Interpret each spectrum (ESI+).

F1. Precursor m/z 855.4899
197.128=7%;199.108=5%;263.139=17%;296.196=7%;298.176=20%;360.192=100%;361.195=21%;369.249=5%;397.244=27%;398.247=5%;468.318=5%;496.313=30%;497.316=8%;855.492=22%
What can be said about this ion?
[M+H]+ of C43H66N8O10; a weak lead is CC(C)C(NC(=O)C(NC(=O)C1CCCN1C(=O)C(N)C(C)O)C(C)C)C(=O)NC(C(=O)N1CCCC1C(=O)N1CCCC1C(=O)NC(Cc1ccccc1)C(=O)O)C(C)C or something close to it. Class: Polypeptides. Retention time: 6.0 min.
Possible structures for C43H66N8O10 [M+H]+ (probability): CC(C)C(NC(=O)C(NC(=O)C1CCCN1C(=O)C(N)C(C)O)C(C)C)C(=O)NC(C(=O)N1CCCC1C(=O)N1CCCC1C(=O)NC(Cc1ccccc1)C(=O)O)C(C)C (0.61); none of these (0.39)
Peak assignments: 197.128: C10H17N2O2+; 199.108: C9H15N2O3+; 855.492: C43H67N8O10+ (precursor)

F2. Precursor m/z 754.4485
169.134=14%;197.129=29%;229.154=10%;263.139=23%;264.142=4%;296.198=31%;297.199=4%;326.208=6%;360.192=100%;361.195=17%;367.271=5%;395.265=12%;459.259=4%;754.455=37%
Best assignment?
C39H60N7O8+; most likely C39H59N7O8 as [M+H]+. No structure assigned. Retention time: 6.1 min.
Possible structures for C39H59N7O8 [M+H]+ (probability): CC(C)C(N)C(=O)N1CCCC1C(=O)NC(C(=O)NC(C(=O)N1CCCC1C(=O)N1CCCC1C(=O)NC(Cc1ccccc1)C(=O)O)C(C)C)C(C)C (in silico) (0.12); none of these (0.88)
Peak assignments: 169.134: C9H17N2O+; 197.129: C10H17N2O2+; 229.154: C11H21N2O3+

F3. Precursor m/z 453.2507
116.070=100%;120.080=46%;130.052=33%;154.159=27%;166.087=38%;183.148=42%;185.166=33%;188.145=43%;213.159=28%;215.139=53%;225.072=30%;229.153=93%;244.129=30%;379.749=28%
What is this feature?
Fragments with one fitting formula: 154.159 C10H20N+, 116.070 C5H10NO2+. Retention time: 6.4 min.

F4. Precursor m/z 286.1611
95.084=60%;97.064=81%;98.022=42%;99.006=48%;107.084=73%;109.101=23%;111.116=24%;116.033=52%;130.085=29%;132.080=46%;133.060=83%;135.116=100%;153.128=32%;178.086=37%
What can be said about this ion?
Tentative composition C14H24NO5+. Another ion of the same compound would help confirm this. Retention time: 6.4 min.
Peak assignments: 95.084: C7H11+; 97.064: C6H9O+; 98.022: C4H4NO2+; 99.006: C4H3O3+; 107.084: C8H11+; 109.101: C8H13+; 111.116: C8H15+; 116.033: C4H6NO3+; 130.085: C6H12NO2+; 132.080: C9H10N+; 135.116: C10H15+; 153.128: C10H17O+

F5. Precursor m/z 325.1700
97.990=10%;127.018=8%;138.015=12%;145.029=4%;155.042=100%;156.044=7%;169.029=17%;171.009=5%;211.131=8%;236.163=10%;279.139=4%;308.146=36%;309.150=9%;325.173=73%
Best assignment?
C14H26N2NaO5+; most likely C14H26N2O5 as [M+Na]+. No structure assigned. A better scan would help confirm this. Retention time: 6.4 min.
Possible structures for C14H26N2O5 [M+Na]+ (probability): 3-hydroxydecanoyl asparagine, CCCCCCCC(O)CC(=O)NC(CC(N)=O)C(=O)O (in silico) (0.10); none of these (0.90)
Peak assignments: 138.015: C4H5NNaO3+; 155.042: C4H8N2NaO3+; 308.146: C14H23NNaO5+ (NH3 lost); 325.173: C14H26N2NaO5+ (precursor)

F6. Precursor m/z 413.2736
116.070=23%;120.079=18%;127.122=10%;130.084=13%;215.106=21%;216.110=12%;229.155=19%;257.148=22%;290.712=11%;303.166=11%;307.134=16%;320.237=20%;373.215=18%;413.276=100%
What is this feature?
Fragments with one fitting formula: 127.122 C7H15N2+, 116.070 C5H10NO2+. Retention time: 6.5 min.

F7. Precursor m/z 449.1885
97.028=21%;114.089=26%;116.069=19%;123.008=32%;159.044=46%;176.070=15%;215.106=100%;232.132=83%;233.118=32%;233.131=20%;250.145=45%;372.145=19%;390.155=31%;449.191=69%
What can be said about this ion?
[M+H]+ of C22H28N2O8; a weak lead is CC(=O)NC1CC(=O)OC1C(O)C(=O)NC(CC(C)C)C1Cc2cccc(O)c2C(=O)O1 or something close to it. Retention time: 6.6 min.
Possible structures for C22H28N2O8 [M+H]+ (probability): CC(=O)NC1CC(=O)OC1C(O)C(=O)NC(CC(C)C)C1Cc2cccc(O)c2C(=O)O1 (0.42); none of these (0.58)
Peak assignments: 97.028: C5H5O2+; 114.089: C6H12NO+; 116.069: C5H10NO2+; 159.044: C10H7O2+; 176.070: C10H10NO2+; 215.106: C14H15O2+; 232.132: C14H18NO2+; 233.118: C14H17O3+; 233.131: C18H17+; 372.145: C20H22NO6+ (C2H7NO2 lost); 390.155: C20H24NO7+ (C2H5NO lost); 449.191: C22H29N2O8+ (precursor)

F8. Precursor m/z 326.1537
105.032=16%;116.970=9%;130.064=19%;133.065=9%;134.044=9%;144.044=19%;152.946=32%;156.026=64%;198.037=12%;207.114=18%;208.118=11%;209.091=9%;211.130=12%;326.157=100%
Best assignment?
C14H25NNaO6+; most likely C14H25NO6 as [M+Na]+. No structure assigned. Class: Carboxylic acids and derivatives. Another ion of the same compound would help confirm this. Retention time: 6.8 min.
Peak assignments: 133.065: C9H9O+; 134.044: C4H8NO4+; 144.044: C9H6NO+; 156.026: C4H7NNaO4+; 198.037: C6H9NNaO5+; 208.118: C8H18NO5+; 326.157: C14H25NNaO6+ (precursor)

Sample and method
Species: Photorhabdus or Xenorhabdus
Instrument: impact
Study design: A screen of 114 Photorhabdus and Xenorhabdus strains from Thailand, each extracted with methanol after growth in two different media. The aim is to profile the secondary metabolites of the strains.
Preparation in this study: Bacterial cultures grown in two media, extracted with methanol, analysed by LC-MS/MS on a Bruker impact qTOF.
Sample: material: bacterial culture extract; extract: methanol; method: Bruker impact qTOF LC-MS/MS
Study: PhotoXeno Thai screen
